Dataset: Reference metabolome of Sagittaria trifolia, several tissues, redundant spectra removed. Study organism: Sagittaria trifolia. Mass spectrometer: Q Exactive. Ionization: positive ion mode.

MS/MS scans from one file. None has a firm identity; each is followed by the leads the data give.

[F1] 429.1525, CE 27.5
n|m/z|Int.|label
1|217.0465|3|C10H10NaO4+
2|232.0707|35|C11H13NaO4+•
3|233.0768|2|
4|245.0793|1|
5|429.1521|100|precursor
ID: Tentatively COc1cc(C(O)C(CO)Oc2c(OC)cc(C=CCO)cc2OC)ccc1O (C21H26O8, [M+Na]+). Estimated probability 0.59.
Structure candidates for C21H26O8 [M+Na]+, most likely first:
  59% COc1cc(C(O)C(CO)Oc2c(OC)cc(C=CCO)cc2OC)ccc1O
  4% COc1ccc(C(O)C(CO)Oc2c(OC)cc(C=CCO)cc2OC)cc1O
  37% other

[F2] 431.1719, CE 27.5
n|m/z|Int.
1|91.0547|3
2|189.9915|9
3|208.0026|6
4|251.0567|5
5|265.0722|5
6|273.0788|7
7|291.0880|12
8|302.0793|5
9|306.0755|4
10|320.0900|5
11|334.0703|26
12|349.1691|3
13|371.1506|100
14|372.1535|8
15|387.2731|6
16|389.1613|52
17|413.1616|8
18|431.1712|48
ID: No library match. Candidate ion formulas, none certain: C24H23N4O4+ (score 0.68, explains 75%). The first would be C24H22N4O4 as [M+H]+. Assuming C24H23N4O4+: fragment formulas: 413.1616 C24H21N4O3+, 389.1613 C22H21N4O3+, 371.1506 C22H19N4O2+, 291.0880 C16H11N4O2+, 265.0722 C14H9N4O2+, 251.0567 C13H7N4O2+. Precursor loses C2H2O to 389.1613, C2H4O2 to 371.1506.

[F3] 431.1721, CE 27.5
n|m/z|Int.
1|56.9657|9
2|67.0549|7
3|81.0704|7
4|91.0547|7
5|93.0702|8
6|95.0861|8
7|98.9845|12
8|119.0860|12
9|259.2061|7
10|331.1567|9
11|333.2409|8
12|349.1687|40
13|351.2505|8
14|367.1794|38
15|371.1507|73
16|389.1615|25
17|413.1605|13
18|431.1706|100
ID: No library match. No formula scored well. Precursor loses C2H2O to 389.1615, C2H4O2 to 371.1507. Small ions: 119.0860 C9H11+, 95.0861 C7H11+, 93.0702 C7H9+, 91.0547 C7H7+, 81.0704 C6H9+.

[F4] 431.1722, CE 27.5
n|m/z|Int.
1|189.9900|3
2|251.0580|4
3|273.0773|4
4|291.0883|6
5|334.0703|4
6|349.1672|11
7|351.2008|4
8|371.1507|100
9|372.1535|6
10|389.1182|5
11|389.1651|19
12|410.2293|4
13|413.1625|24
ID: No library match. Candidate ion formulas, none certain: C19H28N4NaO4S+ (score 0.09, explains 75%). Precursor loses H2O to 413.1625, C2H4O2 to 371.1507.

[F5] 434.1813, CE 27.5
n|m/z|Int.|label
1|69.0343|6|C4H5O+
2|85.0290|8|C4H5O2+
3|97.0288|4|
4|107.0496|100|C7H7O+
5|115.0546|4|C9H7+
6|123.0443|13|C7H7O2+
7|143.0492|10|C10H7O+
8|145.0647|10|C10H9O+
9|161.0598|29|C10H9O2+
10|164.0707|6|C9H10NO2+
11|237.0909|5|C16H13O2+ loss of C6H15NO6
12|255.1017|38|C16H15O3+ loss of C6H13NO5
13|272.1281|28|C16H18NO3+ loss of C6H10O5
14|434.1809|95|precursor
ID: [M+H]+ of C22H27NO8; a weak lead is OCC1OC(Oc2ccc(CC3NCCc4cc(O)c(O)cc43)cc2)C(O)C(O)C1O or something close to it. Class: Isoquinolines and derivatives. Estimated probability 0.53.
Structure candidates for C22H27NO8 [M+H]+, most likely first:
  53% OCC1OC(Oc2ccc(CC3NCCc4cc(O)c(O)cc43)cc2)C(O)C(O)C1O
  47% other

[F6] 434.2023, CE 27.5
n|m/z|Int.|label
1|55.0551|100|C4H7+
2|67.0551|4|
3|81.0706|9|C6H9+
4|85.0290|6|C4H5O2+
5|93.0706|4|
6|97.0653|35|C6H9O+
7|107.0860|18|C8H11+
8|109.1017|13|C8H13+
9|119.0497|3|
10|123.1171|5|C9H15+
11|147.0442|10|C9H7O2+
12|151.1118|52|C10H15O+
13|153.0182|21|C7H5O4+
14|273.0758|28|
15|284.0646|5|
ID: Best ion formula, uncertain: C19H32NO10+. Estimated probability 0.61.

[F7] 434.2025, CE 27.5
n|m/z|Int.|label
1|57.0343|9|C3H5O+
2|75.0448|5|C3H7O2+
3|85.0291|10|C4H5O2+
4|91.0548|6|C7H7+
5|103.0546|26|C8H7+
6|110.0367|5|
7|119.0495|9|C8H7O+
8|123.0444|10|C7H7O2+
9|131.0493|100|C9H7O+
10|137.0599|18|C8H9O2+
11|138.0677|12|C8H10O2+•
12|148.0518|12|C9H8O2+•
13|151.0757|7|C9H11O2+
14|163.0754|67|C10H11O2+
15|166.0626|20|C9H10O3+•
16|181.0860|27|C10H13O3+
17|237.1123|18|C13H17O4+ loss of C6H15NO6
18|255.1228|63|C13H19O5+ loss of C6H13NO5
ID: [M+NH4]+ of C19H28O10; a weak lead is COc1cc(C=CCO)ccc1OC(CO)COC1OC(CO)C(O)C(O)C1O or something close to it. Estimated probability 0.52.
Structure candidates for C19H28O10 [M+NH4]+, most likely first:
  28% COc1cc(C=CCO)ccc1OC(CO)COC1OC(CO)C(O)C(O)C1O
  13% COc1cc(C=CCOC(CO)COC2OC(CO)C(O)C(O)C2O)ccc1O
  59% other

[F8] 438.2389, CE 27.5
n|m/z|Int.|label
1|72.0815|10|C4H10N+
2|91.0548|8|C7H7+
3|112.1123|5|C7H14N+
4|119.0494|20|C8H7O+
5|129.1387|4|
6|147.0440|100|C9H7O2+
7|204.1019|31|C12H14NO2+
8|218.1175|6|C13H16NO2+
9|275.1753|5|C16H23N2O2+ loss of C9H9NO2
10|292.2018|15|C16H26N3O2+ loss of C9H6O2
11|421.2122|7|C25H29N2O4+ loss of NH3
12|438.2386|59|precursor
ID: Tentatively Dicoumaroyl Spermidine, O=C(C=Cc1ccc(O)cc1)NCCCCNCCCNC(=O)C=Cc1ccc(O)cc1 (C25H31N3O4, [M+H]+). Estimated probability 0.52.
Structure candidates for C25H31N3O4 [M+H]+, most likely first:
  52% Dicoumaroyl Spermidine, O=C(C=Cc1ccc(O)cc1)NCCCCNCCCNC(=O)C=Cc1ccc(O)cc1
  9% O=C1CC(c2ccc(O)cc2)NCCCN(C(=O)C=Cc2ccc(O)cc2)CCCCN1
  3% O=C1CC(c2ccc(O)cc2)NCCCCN(C(=O)C=Cc2ccc(O)cc2)CCCN1 (in silico)
  36% other

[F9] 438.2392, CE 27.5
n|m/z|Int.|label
1|58.0660|11|C3H8N+
2|72.0815|22|C4H10N+
3|84.0815|19|C5H10N+
4|110.0241|13|C5H4NO2+
5|112.1125|34|C7H14N+
6|119.0497|9|C8H7O+
7|129.1386|5|C7H17N2+
8|147.0440|55|C9H7O2+
9|152.0708|6|C8H10NO2+
10|155.0807|9|
11|203.1181|21|C12H15N2O+
12|204.1023|9|C12H14NO2+
13|209.1283|9|C11H17N2O2+
14|274.1921|8|C16H24N3O+ loss of C9H8O3
15|275.1759|6|C16H23N2O2+ loss of C9H9NO2
16|292.2024|10|C16H26N3O2+ loss of C9H6O2
17|421.2118|14|C25H29N2O4+ loss of NH3
18|438.2384|100|precursor
ID: [M+H]+ of C25H31N3O4; a weak lead is Dicoumaroyl Spermidine, O=C(C=Cc1ccc(O)cc1)NCCCCNCCCNC(=O)C=Cc1ccc(O)cc1 or something close to it. Estimated probability 0.59.
Structure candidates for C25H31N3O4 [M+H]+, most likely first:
  49% Dicoumaroyl Spermidine, O=C(C=Cc1ccc(O)cc1)NCCCCNCCCNC(=O)C=Cc1ccc(O)cc1
  9% O=C1CC(c2ccc(O)cc2)NCCCN(C(=O)C=Cc2ccc(O)cc2)CCCCN1
  3% O=C1CC(c2ccc(O)cc2)NCCCCN(C(=O)C=Cc2ccc(O)cc2)CCCN1 (in silico)
  39% other

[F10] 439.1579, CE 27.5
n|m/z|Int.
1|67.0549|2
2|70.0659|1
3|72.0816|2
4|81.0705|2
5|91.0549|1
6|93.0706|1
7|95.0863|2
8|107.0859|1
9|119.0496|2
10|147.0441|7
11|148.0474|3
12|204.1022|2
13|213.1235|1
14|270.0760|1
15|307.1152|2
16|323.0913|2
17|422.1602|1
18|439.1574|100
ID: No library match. No formula scored well. Precursor loses C5H8O4 to 307.1152. Small ions: 107.0859 C8H11+, 81.0705 C6H9+.

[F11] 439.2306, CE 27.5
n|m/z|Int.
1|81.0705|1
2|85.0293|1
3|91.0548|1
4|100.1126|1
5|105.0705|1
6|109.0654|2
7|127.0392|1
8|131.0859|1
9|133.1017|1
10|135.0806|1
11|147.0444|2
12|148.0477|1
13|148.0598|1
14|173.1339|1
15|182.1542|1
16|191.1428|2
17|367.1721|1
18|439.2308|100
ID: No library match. No formula scored well. Small ions: 135.0806 C9H11O+, 133.1017 C10H13+, 131.0859 C10H11+, 127.0392 C6H7O3+, 109.0654 C7H9O+, 105.0705 C8H9+, 100.1126 C6H14N+, 91.0548 C7H7+. Possible markers: 91.0548 (benzyl or tropylium).

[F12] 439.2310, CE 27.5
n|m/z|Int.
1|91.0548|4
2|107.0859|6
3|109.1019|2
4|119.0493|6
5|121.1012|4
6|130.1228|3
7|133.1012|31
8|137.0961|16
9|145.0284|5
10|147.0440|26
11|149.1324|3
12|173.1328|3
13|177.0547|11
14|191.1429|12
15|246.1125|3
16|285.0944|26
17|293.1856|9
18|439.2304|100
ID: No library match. No formula scored well. Small ions: 173.1328 C13H17+, 149.1324 C11H17+, 137.0961 C9H13O+, 133.1012 C10H13+, 130.1228 C7H16NO+, 121.1012 C9H13+, 107.0859 C8H11+, 91.0548 C7H7+.

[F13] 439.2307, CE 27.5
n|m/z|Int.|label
1|55.0549|1|C4H7+
2|67.0548|1|C5H7+
3|69.0340|1|C4H5O+
4|81.0706|1|C6H9+
5|84.0451|2|
6|85.0292|1|C4H5O2+
7|91.0549|1|C7H7+
8|102.0558|1|
9|105.0702|1|C8H9+
10|130.0502|1|
11|147.0443|2|C9H7O2+
12|148.0479|1|
13|148.0602|1|
14|161.1338|1|
15|191.1439|2|C13H19O+
16|351.1787|1|C17H28NaO6+ loss of C4H8O2
17|353.1578|1|C16H26NaO7+ loss of C5H10O
18|439.2309|100|precursor
ID: Best ion formula, uncertain: C21H36NaO8+. Estimated probability 0.61.

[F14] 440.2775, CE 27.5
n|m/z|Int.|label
1|55.0551|31|C4H7+
2|57.0344|14|C3H5O+
3|57.0707|18|C4H9+
4|67.0551|8|C5H7+
5|69.0707|34|C5H9+
6|71.0863|12|C5H11+
7|81.0706|10|C6H9+
8|83.0862|27|C6H11+
9|85.1020|7|C6H13+
10|95.0861|10|C7H11+
11|97.1018|17|C7H13+
12|113.0001|46|CH6O4P+
13|165.0913|31|C10H13O2+
14|169.0263|45|C4H10O5P+
15|245.0480|8|
16|259.0734|7|
17|311.2578|100|C19H35O3+ loss of CH8NO4P
18|417.1904|27|
ID: Ion C20H43NO7P+, likely [M+NH4]+ of C20H39O7P; structure open. Estimated probability 0.85.
Structure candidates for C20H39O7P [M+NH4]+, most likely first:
  19% CCCCCCC=CCCCCCCCC(=O)OCC(O)COP(=O)(O)OC (in silico)
  81% other

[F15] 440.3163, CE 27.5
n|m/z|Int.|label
1|69.0706|9|C5H9+
2|81.0705|17|C6H9+
3|93.0703|7|C7H9+
4|95.0860|19|C7H11+
5|105.0700|11|C8H9+
6|107.0863|10|C8H11+
7|109.1017|9|C8H13+
8|119.0859|49|C9H11+
9|121.1015|7|C9H13+
10|133.1012|9|C10H13+
11|137.1326|10|C10H17+
12|145.1011|19|C11H13+
13|147.1170|7|C11H15+
14|159.1171|100|C12H15+
15|173.1327|14|C13H17+
16|187.1479|8|C14H19+
17|269.2264|12|C20H29+ loss of C8H13NO3
18|287.2351|7|
ID: Ion C28H42NO3+, likely [M+NH4]+ of C28H38O3; structure open. Estimated probability 0.82.

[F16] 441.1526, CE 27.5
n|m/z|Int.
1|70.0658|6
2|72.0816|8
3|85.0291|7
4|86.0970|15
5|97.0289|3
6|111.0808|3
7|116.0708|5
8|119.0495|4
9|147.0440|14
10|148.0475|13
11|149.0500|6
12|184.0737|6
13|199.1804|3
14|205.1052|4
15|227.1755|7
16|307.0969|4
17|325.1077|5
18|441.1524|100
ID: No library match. No formula scored well. Small ions: 116.0708 C5H10NO2+, 111.0808 C7H11O+, 97.0289 C5H5O2+, 86.0970 C5H12N+.

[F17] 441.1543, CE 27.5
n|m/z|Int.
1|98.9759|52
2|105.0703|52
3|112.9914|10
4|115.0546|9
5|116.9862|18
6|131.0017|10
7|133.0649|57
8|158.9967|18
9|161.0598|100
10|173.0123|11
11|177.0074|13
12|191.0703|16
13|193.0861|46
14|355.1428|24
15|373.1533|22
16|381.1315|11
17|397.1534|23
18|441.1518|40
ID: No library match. No formula scored well. Small ions: 115.0546 C9H7+, 105.0703 C8H9+.

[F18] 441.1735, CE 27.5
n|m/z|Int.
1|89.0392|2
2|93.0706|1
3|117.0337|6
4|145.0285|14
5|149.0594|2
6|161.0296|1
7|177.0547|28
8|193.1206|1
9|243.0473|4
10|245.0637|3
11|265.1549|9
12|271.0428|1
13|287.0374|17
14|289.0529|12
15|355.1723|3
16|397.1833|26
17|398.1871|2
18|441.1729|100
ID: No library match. No formula scored well. Precursor loses CO2 to 397.1833, C3H2O3 to 355.1723. Small ions: 89.0392 C7H5+.

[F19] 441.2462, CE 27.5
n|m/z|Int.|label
1|85.0290|1|
2|117.0337|1|C8H5O+
3|133.1014|2|C10H13+
4|134.1046|1|
5|137.0964|2|C9H13O+
6|145.0284|3|C9H5O2+
7|177.0547|6|C10H9O3+
8|265.1549|2|
9|287.1104|24|C11H20NaO7+ loss of C10H18O
10|288.1151|1|
11|441.2464|100|precursor
ID: Best ion formula, uncertain: C21H38NaO8+. Estimated probability 0.61.

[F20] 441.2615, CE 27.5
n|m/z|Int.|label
1|55.0552|2|C4H7+
2|69.0707|2|C5H9+
3|79.0551|1|C6H7+
4|81.0707|2|C6H9+
5|83.0861|1|C6H11+
6|93.0705|2|C7H9+
7|95.0859|2|C7H11+
8|105.0707|1|C8H9+
9|109.1009|1|C8H13+
10|121.0652|1|C8H9O+
11|125.0575|2|C5H10NaO2+
12|131.0858|1|C10H11+
13|138.0553|4|
14|147.0814|1|C10H11O+
15|184.0736|1|
16|339.1934|26|C20H28NaO3+ loss of C5H10O2
17|380.2187|2|
18|441.2617|100|precursor
ID: Best ion formula, uncertain: C25H38NaO5+. Estimated probability 0.89.

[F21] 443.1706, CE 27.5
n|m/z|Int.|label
1|219.0810|7|C16H11O+
2|229.0861|12|C14H13O3+
3|231.0803|6|C17H11O+
4|247.0752|10|C17H11O2+ loss of C7H16O6
5|248.0831|9|
6|263.1070|6|C18H15O2+ loss of C6H12O6
7|276.0781|10|
8|291.1017|14|C19H15O3+ loss of C5H12O5
9|293.0811|10|C18H13O4+ loss of C6H14O4
10|307.0953|7|
11|308.1047|8|
12|319.0958|9|
13|323.1272|7|
14|337.1069|9|C20H17O5+ loss of C4H10O3
15|351.1226|16|C21H19O5+ loss of C3H8O3
16|353.1015|11|C20H17O6+ loss of C4H10O2
17|368.1258|12|C21H20O6+•
18|383.1490|100|C22H23O6+ loss of C2H4O2
ID: Ion C24H27O8+, likely [M+H]+ of C24H26O8; structure open. Estimated probability 0.71.

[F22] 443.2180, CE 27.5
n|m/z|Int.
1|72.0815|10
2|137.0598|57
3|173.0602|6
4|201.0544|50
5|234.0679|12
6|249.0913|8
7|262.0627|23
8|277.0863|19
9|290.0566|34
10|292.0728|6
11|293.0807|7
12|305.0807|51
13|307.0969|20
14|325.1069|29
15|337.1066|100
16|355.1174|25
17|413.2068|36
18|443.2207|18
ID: Best ion formula, uncertain: C24H31N2O6+. Some main peaks are unassigned, so the spectrum may be mixed.

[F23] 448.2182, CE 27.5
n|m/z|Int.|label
1|57.0344|10|C3H5O+
2|71.0500|79|C4H7O+
3|75.0448|5|C3H7O2+
4|83.0498|9|C5H7O+
5|85.0291|100|C4H5O2+
6|97.0290|6|C5H5O2+
7|105.0704|38|C8H9+
8|111.0443|6|C6H7O2+
9|119.0860|9|C9H11+
10|127.0394|4|
11|129.0548|48|C6H9O3+
12|147.0652|27|C6H11O4+
13|147.0803|5|C10H11O+
14|159.0805|4|C11H11O+
15|164.0921|9|C6H14NO4+
16|189.0909|5|C12H13O2+
ID: [M+NH4]+ of C20H30O10; a weak lead is CC1OC(OC2C(O)C(CO)OC(OCCc3ccccc3)C2O)C(O)C(O)C1O or something close to it. Estimated probability 0.52.

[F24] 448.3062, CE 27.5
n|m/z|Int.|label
1|57.0708|7|C4H9+
2|70.0659|16|C4H8N+
3|88.0763|18|C4H10NO+
4|102.0918|15|C5H12NO+
5|104.0260|5|
6|132.0209|7|
7|136.0155|3|
8|147.0441|24|C9H7O2+
9|148.0519|8|
10|175.0391|45|C10H7O3+
11|176.0460|2|
12|180.0418|4|
13|219.0652|78|C12H11O4+
14|220.0688|3|
15|256.2636|43|C16H34NO+ loss of C10H8O4
16|448.3059|100|precursor
ID: Best ion formula, uncertain: C26H42NO5+. Estimated probability 0.51.

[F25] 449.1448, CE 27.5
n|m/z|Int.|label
1|68.9978|13|C3HO2+
2|91.0548|16|C7H7+
3|133.0286|10|C8H5O2+
4|135.0441|13|C8H7O2+
5|137.0598|15|C8H9O2+
6|147.0441|13|C9H7O2+
7|153.0547|15|C8H9O3+
8|163.0391|19|C9H7O3+
9|165.0550|25|C9H9O3+
10|181.0492|57|C9H9O4+
11|195.0650|11|C10H11O4+
12|207.0654|14|C11H11O4+
13|208.0735|49|C11H12O4+•
14|223.0601|100|C11H11O5+
15|225.0760|36|C11H13O5+
16|226.0842|29|C11H14O5+•
17|287.1254|89|
18|431.1913|10|
ID: Ion C22H25O10+, likely [M+H]+ of C22H24O10; structure open. Class: Organooxygen compounds. Estimated probability 0.84.
Structure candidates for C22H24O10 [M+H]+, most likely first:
  15% COc1cc(C(=O)C(CO)Oc2c(OC)cc(C=CC(=O)O)cc2OC)cc(OC)c1O (in silico)
  85% other
